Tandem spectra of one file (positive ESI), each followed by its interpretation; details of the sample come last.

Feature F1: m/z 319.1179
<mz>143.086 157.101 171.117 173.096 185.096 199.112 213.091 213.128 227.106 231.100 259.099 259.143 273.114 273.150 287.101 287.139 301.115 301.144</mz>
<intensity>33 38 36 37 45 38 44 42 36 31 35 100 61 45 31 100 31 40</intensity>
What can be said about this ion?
Mass differences fit CH2O2 to 273.114, C6H8O6 to 143.086. Tentative composition C17H19O6+. Eluted at 5.3 min.

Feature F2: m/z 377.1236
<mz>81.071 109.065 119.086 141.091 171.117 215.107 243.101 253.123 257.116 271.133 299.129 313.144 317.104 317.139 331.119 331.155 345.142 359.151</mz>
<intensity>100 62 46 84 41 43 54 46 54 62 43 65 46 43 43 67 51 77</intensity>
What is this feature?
Mass differences fit CH2O2 to 331.119, C2H4O2 to 317.104. Tentative composition C19H21O8+. Eluted at 5.5 min.

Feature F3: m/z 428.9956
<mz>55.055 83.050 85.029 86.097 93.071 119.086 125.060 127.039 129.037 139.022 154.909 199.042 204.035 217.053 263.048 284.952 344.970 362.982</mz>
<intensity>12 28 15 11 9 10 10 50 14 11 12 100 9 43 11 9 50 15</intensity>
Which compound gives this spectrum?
Fragments with one fitting formula: 127.039 C6H7O3+, 125.060 C7H9O2+, 119.086 C9H11+, 93.071 C7H9+, 85.029 C4H5O2+, 83.050 C5H7O+. Formula: undetermined. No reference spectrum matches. Eluted at 5.7 min.

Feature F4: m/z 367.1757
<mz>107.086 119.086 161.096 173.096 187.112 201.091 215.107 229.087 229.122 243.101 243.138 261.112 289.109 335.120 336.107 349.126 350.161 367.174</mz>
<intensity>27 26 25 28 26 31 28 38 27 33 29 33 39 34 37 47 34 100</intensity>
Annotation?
Mass differences fit C6H12O6 to 187.112. Likely formula C19H26O7 ([M+H]+, ion C19H27O7+). Eluted at 5.5 min.

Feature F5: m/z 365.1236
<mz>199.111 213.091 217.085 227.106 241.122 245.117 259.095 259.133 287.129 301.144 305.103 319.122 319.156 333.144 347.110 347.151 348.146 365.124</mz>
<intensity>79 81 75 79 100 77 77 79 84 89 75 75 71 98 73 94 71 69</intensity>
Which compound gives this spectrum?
Probably not a sample metabolite as such: calcium adduct ion, CaC16H25N2O3S+. Eluted at 5.6 min.

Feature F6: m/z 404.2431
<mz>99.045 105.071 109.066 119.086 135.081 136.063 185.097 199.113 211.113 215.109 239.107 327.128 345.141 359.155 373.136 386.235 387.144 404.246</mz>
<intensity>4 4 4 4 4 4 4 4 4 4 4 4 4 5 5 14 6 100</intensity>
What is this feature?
Tentative composition C23H34NO5+. Eluted at 5.3 min.

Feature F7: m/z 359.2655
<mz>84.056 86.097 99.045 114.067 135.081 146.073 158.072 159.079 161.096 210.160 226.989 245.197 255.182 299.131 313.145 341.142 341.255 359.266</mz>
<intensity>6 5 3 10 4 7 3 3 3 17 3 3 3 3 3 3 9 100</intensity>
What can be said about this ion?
Mass differences fit H2O to 341.255. Tentative composition C17H35N4O4+. Eluted at 5.6 min.

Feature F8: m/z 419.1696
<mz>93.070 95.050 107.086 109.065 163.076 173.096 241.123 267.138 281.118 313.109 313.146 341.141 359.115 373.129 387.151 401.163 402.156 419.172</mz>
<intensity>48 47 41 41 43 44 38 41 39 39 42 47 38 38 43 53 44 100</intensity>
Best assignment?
Mass differences fit C2H6O to 373.129. Ion formula C22H27O8+; adduct and structure open. Eluted at 5.6 min.

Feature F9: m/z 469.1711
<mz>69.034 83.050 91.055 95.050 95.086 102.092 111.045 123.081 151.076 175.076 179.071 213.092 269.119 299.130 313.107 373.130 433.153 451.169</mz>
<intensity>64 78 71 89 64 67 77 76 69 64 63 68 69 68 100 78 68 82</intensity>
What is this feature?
Tentative composition C22H29O11+. Eluted at 5.6 min.

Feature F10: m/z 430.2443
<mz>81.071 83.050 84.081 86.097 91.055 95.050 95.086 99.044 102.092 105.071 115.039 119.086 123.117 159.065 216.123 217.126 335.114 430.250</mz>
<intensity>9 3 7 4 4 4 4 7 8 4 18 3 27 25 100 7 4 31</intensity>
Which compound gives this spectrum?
Tentatively COC(=O)CCC(=O)OCCN1C(C)(C)CC(OC(=O)CCC(=O)OC)CC1(C)C (C21H35NO8, [M+H]+). Eluted at 5.3 min.
Structure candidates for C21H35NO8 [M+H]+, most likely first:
- COC(=O)CCC(=O)OCCN1C(C)(C)CC(OC(=O)CCC(=O)OC)CC1(C)C (0.64)
- other (0.36)

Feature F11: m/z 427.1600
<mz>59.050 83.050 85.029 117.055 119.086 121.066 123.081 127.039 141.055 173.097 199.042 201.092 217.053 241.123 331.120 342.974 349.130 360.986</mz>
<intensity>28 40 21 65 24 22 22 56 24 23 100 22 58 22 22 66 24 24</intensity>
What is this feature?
Likely formula C20H26O10 ([M+H]+, ion C20H27O10+). Eluted at 5.7 min.

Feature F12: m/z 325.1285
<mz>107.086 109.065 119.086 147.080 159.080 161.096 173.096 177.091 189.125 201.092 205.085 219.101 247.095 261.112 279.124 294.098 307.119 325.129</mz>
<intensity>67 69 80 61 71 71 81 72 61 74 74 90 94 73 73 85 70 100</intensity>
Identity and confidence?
Mass differences fit H2O to 307.119, CH2O2 to 279.124. Likely formula C16H20O7 ([M+H]+, ion C16H21O7+). Eluted at 5.4 min.

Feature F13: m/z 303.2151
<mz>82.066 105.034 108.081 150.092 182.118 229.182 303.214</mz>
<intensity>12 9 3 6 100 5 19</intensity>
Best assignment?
Fragments with one fitting formula: 150.092 C9H12NO+, 82.066 C5H8N+. Formula: undetermined. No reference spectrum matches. Eluted at 5.3 min.

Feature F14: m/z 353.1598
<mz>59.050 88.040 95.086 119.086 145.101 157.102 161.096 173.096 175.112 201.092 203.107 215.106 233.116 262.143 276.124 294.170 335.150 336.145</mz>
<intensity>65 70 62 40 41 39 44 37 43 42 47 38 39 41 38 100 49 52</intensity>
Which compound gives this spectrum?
Mass differences fit H2O to 335.150, C6H12O6 to 173.096. Likely formula C18H24O7 ([M+H]+, ion C18H25O7+). Eluted at 5.6 min.

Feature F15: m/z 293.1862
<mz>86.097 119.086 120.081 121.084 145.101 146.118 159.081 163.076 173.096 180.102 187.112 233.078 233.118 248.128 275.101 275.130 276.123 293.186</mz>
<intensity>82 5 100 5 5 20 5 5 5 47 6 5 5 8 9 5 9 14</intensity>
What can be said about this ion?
Tentatively COC(=O)C(Cc1ccccc1)NC(=O)C(N)CC(C)C or a related isomer (C16H24N2O3, [M+H]+). Likely class: Carboxylic acids and derivatives. Eluted at 5.3 min.
Structure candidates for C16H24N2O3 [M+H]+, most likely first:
- COC(=O)C(Cc1ccccc1)NC(=O)C(N)CC(C)C (0.39)
- other (0.61)

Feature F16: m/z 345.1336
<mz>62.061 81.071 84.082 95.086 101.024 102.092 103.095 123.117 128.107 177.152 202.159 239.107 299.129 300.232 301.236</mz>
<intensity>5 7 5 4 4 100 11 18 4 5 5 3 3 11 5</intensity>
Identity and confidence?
Ion formula C19H21O6+; adduct and structure open. This ion alone may not settle the call. Much of the strong signal is not assigned to this ion. Eluted at 5.3 min.

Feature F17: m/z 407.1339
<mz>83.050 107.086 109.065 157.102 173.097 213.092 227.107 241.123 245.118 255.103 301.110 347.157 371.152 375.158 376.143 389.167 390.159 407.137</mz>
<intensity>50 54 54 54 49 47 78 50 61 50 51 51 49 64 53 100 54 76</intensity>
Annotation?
Likely formula C20H22O9 ([M+H]+, ion C20H23O9+). Eluted at 5.5 min.

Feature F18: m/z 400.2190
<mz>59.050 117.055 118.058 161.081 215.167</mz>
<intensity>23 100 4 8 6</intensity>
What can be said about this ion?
Tentatively COC(=O)COCCOCCOCCOCCOCCOCC(=O)OC (C16H30O10, [M+NH4]+). Eluted at 5.6 min.
Structure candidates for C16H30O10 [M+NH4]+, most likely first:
- COC(=O)COCCOCCOCCOCCOCCOCC(=O)OC (0.57)
- other (0.43)

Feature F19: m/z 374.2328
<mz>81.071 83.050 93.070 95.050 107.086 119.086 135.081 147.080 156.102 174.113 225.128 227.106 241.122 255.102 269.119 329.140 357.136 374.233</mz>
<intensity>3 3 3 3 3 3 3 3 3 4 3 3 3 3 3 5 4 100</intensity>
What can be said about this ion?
Tentative composition C22H32NO4+. Eluted at 5.2 min.

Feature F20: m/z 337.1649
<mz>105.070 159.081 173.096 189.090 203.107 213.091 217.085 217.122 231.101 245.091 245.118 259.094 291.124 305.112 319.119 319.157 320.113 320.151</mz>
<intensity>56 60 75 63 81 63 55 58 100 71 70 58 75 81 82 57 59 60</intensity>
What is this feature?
Mass differences fit C2H6O to 291.124. Likely formula C18H24O6 ([M+H]+, ion C18H25O6+). Eluted at 5.4 min.

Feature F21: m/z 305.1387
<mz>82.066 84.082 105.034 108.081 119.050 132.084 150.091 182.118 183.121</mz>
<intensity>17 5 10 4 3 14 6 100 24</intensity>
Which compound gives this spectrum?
Likely formula C17H20O5 ([M+H]+, ion C17H21O5+). Much of the strong signal is not assigned to this ion. Eluted at 5.4 min.

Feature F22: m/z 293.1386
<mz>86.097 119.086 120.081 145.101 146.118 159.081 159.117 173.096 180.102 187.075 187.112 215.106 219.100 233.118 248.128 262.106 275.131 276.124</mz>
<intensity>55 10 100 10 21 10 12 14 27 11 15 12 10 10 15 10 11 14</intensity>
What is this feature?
Fragments with one fitting formula: 159.117 C12H15+, 146.118 C7H16NO2+, 120.081 C8H10N+, 119.086 C9H11+, 86.097 C5H12N+. Possible markers: 120.081 (phenylalanine immonium), 86.097 (leucine or isoleucine immonium). Formula: undetermined. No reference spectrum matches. Eluted at 5.5 min.

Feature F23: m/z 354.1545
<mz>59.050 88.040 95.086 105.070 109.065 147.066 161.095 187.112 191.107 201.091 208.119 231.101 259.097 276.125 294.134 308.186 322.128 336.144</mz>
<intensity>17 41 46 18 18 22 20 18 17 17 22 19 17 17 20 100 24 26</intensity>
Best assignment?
Mass differences fit H2O to 336.144, CH4O to 322.128, C2H4O2 to 294.134. Tentative composition C17H24NO7+. Eluted at 5.2 min.

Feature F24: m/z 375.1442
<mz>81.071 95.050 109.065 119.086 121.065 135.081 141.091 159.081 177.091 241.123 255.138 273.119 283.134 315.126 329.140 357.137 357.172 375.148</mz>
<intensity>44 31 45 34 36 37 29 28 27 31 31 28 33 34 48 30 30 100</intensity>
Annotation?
Mass differences fit CH2O2 to 329.140. Likely formula C20H22O7 ([M+H]+, ion C20H23O7+). Eluted at 5.7 min.

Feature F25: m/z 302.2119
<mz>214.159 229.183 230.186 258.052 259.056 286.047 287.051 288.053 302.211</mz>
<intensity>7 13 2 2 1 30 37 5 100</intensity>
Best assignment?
Ion formula C19H28NO2+; adduct and structure open. This scan alone may not settle the call. Eluted at 5.4 min.

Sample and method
Source given for the study: environmental samples
Extract: PPL solid-phase extraction
Method: laboratory 12
Material: algae extract 15% in marine DOM
Dataset: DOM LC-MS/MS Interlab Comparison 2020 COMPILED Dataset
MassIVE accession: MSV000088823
